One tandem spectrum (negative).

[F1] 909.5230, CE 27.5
71.0140 = 36 = C3H3O2- / 73.0298 = 14 = C3H5O2- / 89.0247 = 36 = C3H5O3- / 101.0247 = 20 = C4H5O3- / 113.0244 = 23 = C5H5O3- / 119.0352 = 17 = C4H7O4- / 419.8727 = 11 / 482.7162 = 10 / 729.4566 = 51 = C42H65O10- / 747.4689 = 53 = C42H67O11- / 782.9884 = 12 / 789.4814 = 100 = C44H69O12- / 807.4877 = 22 / 849.4974 = 34
What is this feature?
Tentative composition C48H77O16-. Estimated probability 0.77.

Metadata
Species named by the depositors: Prunus persica
MS platform: Q Exactive
Project: Reference metabolome of Prunus persica, several tissues, redundant spectra removed
